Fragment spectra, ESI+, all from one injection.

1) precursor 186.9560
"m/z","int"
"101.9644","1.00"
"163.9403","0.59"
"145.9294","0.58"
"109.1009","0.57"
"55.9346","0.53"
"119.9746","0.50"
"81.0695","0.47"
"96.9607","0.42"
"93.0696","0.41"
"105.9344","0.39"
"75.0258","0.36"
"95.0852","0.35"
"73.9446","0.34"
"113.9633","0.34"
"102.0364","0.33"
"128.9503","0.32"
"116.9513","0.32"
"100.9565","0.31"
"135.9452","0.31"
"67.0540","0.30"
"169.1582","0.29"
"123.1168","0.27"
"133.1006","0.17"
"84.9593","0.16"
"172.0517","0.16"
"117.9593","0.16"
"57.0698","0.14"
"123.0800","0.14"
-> Likely inorganic or metal-containing ion. RT 8.1 min.

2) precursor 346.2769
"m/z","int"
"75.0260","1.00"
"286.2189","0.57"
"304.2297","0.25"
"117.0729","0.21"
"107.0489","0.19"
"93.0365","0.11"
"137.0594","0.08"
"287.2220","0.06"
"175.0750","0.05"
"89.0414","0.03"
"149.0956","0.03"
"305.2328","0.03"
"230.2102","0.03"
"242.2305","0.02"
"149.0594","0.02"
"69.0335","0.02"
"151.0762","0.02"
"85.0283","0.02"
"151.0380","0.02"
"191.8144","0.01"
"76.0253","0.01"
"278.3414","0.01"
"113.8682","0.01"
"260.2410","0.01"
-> Neutral losses: C3H6 to 304.2297. Low-mass fragments fit 107.0489 C7H7O+. Candidate ion formulas, none certain: C19H40NO2S+, score 0.33. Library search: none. RT 8.1 min.

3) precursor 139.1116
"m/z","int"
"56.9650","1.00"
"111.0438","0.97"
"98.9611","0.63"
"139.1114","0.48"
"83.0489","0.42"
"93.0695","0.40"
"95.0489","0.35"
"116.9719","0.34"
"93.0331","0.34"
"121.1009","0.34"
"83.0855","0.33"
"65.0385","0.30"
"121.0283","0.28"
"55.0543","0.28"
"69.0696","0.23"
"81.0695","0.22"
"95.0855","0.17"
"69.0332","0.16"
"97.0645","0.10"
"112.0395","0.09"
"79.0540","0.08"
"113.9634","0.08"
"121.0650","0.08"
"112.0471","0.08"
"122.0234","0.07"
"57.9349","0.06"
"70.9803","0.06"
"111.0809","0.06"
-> The ion is C9H15O+. May be an in-source fragment. RT 8.1 min.

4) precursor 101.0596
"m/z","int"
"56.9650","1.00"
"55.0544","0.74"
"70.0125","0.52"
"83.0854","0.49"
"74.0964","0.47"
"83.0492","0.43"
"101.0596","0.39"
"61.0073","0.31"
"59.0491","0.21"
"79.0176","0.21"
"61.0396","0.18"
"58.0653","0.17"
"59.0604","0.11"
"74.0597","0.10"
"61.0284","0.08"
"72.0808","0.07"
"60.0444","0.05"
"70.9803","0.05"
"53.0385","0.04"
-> The ion is C5H9O2+. May be an in-source fragment. RT 8.1 min.

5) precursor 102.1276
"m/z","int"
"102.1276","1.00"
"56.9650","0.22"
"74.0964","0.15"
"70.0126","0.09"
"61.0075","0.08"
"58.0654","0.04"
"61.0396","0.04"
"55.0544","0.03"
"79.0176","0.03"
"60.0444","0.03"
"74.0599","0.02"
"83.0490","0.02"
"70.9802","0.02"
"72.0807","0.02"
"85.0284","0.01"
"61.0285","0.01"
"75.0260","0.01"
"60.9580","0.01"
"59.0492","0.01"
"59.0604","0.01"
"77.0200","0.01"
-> The ion is C6H16N+. RT 8.2 min.

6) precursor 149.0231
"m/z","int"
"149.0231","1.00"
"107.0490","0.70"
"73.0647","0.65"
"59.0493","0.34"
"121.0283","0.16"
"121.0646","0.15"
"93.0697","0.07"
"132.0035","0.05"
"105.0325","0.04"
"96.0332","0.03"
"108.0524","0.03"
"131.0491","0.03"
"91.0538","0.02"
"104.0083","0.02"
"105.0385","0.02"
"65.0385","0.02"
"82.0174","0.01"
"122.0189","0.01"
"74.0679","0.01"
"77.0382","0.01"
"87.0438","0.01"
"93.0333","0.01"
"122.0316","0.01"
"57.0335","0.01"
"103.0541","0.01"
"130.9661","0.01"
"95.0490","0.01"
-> Best ion formula, uncertain: C8H5O3+. This spectrum alone may not be enough to confirm it. Much of the strong signal is not assigned to this ion. RT 8.2 min.

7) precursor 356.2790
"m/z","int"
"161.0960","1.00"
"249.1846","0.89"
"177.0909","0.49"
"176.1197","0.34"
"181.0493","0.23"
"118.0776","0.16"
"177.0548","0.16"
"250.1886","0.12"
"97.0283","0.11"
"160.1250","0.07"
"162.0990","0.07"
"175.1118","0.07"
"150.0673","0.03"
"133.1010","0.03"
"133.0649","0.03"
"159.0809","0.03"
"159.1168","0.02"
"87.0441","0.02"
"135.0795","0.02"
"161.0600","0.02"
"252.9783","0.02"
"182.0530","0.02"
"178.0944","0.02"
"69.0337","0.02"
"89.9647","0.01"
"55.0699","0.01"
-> Tentatively 1,4-bis(2-tert-butylperoxypropan-2-yl)benzene, CC(C)(C)OOC(C)(C)c1ccc(C(C)(C)OOC(C)(C)C)cc1 (C20H34O4, [M+NH4]+). RT 8.2 min.
Chance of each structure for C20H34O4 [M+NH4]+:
1,4-bis(2-tert-butylperoxypropan-2-yl)benzene, CC(C)(C)OOC(C)(C)c1ccc(C(C)(C)OOC(C)(C)C)cc1 (0.56)
none of these (0.44)
Fragment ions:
177.0909: C11H13O2+
176.1197: C12H16O+•
175.1118: C12H15O+
161.0960: C11H13O+
118.0776: C9H10+•
97.0283: C5H5O2+

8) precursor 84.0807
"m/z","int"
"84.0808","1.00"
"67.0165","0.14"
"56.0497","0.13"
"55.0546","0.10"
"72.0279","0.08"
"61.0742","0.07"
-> Likely formula C5H9N ([M+H]+, ion C5H10N+). RT 8.2 min.

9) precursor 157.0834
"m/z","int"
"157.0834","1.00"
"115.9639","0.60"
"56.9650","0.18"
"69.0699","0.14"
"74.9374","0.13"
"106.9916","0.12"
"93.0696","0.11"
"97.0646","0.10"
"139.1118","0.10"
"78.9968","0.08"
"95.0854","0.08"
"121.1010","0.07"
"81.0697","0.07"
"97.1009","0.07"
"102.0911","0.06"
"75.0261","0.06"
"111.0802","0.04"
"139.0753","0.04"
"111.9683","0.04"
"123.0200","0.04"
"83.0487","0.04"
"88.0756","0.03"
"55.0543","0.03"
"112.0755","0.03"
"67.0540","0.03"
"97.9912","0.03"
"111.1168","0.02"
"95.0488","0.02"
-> The ion is C6H14NaO3+. Another ion of the same compound would help confirm this. RT 8.2 min.

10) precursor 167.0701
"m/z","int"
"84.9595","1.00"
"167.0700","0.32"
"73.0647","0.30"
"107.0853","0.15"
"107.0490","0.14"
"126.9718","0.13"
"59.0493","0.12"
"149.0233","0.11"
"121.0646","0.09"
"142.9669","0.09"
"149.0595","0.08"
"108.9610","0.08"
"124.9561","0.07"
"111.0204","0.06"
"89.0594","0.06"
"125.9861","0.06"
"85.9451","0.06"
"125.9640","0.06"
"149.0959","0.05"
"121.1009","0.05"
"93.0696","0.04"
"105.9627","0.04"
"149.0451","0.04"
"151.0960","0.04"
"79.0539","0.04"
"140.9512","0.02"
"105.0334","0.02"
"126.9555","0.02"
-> Likely formula C9H10O3 ([M+H]+, ion C9H11O3+). Much of the strong signal is not assigned to this ion. RT 8.2 min.

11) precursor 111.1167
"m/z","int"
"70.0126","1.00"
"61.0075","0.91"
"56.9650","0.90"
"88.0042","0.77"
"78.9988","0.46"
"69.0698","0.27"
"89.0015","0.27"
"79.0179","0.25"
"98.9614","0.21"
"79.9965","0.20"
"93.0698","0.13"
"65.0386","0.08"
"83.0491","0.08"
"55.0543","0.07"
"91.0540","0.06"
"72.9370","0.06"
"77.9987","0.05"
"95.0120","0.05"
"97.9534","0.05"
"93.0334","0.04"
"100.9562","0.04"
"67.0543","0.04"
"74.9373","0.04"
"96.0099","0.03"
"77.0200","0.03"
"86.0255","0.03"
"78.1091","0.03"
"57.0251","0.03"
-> Best ion formula, uncertain: C8H15+. May be an in-source fragment. Much of the strong signal is not assigned to this ion. RT 8.2 min.

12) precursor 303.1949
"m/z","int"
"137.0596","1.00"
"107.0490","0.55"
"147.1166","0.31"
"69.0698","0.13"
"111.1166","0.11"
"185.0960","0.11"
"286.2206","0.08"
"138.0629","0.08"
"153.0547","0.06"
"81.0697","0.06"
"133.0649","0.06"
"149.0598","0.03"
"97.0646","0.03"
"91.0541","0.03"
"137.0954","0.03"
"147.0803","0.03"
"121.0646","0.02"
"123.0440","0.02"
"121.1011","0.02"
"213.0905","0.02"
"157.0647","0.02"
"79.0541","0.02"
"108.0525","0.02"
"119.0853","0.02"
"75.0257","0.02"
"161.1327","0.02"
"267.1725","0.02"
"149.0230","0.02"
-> Likely formula C19H26O3 ([M+H]+, ion C19H27O3+). RT 8.2 min.
Chance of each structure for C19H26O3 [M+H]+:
COOc1ccc2c(c1)CCC1C2CCC2(C)C(O)CCC12 (0.06)
CC12CCC3c4ccc(OCO)cc4CCC3C1CCC2O (0.04)
none of these (0.90)
Fragment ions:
185.0960: C13H13O+
153.0547: C8H9O3+
147.1166: C11H15+
137.0596: C8H9O2+
133.0649: C9H9O+
111.1166: C8H15+
107.0490: C7H7O+
81.0697: C6H9+
69.0698: C5H9+

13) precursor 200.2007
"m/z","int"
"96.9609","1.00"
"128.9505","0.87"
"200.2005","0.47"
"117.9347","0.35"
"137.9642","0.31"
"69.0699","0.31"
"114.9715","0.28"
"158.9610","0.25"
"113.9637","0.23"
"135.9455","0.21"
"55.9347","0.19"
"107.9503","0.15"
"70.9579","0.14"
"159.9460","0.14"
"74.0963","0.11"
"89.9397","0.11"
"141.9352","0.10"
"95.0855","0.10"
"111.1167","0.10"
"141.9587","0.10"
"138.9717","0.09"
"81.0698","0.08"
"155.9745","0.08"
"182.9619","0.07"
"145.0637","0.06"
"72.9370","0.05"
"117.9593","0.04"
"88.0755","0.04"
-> Best ion formula, uncertain: C12H26NO+. This scan alone may not settle the call. Much of the strong signal is not assigned to this ion. RT 8.2 min.

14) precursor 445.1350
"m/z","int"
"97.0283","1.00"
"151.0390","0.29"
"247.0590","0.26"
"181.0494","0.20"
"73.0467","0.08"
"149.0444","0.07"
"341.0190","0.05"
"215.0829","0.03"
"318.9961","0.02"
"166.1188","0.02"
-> Best ion formula, uncertain: C19H25O12+. RT 8.2 min.
Fragment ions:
247.0590: C13H11O5+
181.0494: C9H9O4+
151.0390: C8H7O3+
149.0444: C5H9O5+
97.0283: C5H5O2+

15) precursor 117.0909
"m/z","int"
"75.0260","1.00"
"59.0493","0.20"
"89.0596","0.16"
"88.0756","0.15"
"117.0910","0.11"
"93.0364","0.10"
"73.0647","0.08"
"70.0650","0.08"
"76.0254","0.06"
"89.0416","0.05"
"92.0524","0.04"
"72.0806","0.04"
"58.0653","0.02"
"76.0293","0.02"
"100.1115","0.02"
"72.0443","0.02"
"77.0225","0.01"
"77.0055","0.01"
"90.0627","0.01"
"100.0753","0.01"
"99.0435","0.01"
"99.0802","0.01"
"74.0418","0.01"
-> The ion is C6H13O2+. Another ion of the same compound would help confirm this. Much of the strong signal is not assigned to this ion. RT 8.2 min.

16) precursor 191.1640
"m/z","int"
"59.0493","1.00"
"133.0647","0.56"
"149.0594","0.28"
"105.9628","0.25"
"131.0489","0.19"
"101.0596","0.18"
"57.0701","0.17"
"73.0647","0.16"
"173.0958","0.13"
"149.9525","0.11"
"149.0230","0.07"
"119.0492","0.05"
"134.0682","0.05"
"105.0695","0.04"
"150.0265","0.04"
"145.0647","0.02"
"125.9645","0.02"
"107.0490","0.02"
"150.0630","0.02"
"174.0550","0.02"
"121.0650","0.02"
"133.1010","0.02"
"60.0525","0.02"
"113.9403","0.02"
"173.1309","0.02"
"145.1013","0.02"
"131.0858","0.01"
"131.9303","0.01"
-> Likely formula C10H22O3 ([M+H]+, ion C10H23O3+). Much of the strong signal is not assigned to this ion. RT 8.2 min.

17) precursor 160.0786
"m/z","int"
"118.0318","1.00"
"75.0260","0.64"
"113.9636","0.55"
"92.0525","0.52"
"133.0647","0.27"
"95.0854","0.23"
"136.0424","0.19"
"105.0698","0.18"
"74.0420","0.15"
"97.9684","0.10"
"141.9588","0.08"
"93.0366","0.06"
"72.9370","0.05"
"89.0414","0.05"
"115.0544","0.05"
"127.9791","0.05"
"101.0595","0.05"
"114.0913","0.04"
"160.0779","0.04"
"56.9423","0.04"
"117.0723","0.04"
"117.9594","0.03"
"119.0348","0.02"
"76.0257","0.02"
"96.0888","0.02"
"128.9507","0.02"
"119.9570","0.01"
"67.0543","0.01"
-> Neutral losses: C3H6 to 118.0318. Low-mass fragments fit 95.0854 C7H11+. Formula: undetermined. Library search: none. RT 8.3 min.

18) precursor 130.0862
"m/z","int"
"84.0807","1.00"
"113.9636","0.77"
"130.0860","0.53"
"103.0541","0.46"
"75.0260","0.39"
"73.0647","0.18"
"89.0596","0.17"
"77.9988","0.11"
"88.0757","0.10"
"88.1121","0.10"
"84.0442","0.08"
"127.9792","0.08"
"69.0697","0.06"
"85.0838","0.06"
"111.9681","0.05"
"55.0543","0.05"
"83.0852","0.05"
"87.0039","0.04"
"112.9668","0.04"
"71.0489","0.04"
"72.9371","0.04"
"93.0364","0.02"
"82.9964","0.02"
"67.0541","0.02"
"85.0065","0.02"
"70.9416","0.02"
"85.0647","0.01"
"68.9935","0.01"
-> Likely formula C6H11NO2 ([M+H]+, ion C6H12NO2+). RT 8.3 min.

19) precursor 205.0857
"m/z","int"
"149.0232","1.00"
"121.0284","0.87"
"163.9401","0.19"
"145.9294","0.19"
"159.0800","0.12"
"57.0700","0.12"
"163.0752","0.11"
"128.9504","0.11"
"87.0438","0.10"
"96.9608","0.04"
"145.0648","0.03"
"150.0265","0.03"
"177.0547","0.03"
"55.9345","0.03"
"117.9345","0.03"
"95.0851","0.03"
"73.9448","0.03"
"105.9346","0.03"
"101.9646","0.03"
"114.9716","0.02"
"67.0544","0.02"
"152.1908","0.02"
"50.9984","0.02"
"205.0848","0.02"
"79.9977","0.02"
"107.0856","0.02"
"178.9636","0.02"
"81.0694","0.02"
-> Tentatively Monobutyl phthalate, CCCCOC(=O)c1ccccc1C(=O)O (C12H14O4, [M+H-H2O]+). RT 8.3 min.
Chance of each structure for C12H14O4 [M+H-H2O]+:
Monobutyl phthalate, CCCCOC(=O)c1ccccc1C(=O)O (0.66)
Diethyl phthalate, CCOC(=O)c1ccccc1C(=O)OCC (0.12)
none of these (0.22)
Fragment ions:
205.0848: C12H13O3+ (precursor)
163.0752: C10H11O2+
159.0800: C11H11O+
149.0232: C8H5O3+
121.0284: C7H5O2+
87.0438: C4H7O2+
57.0700: C4H9+

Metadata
The study covers: Aspergillaceae sp., Meruliaceae sp.
MS platform: Q Exactive Plus
This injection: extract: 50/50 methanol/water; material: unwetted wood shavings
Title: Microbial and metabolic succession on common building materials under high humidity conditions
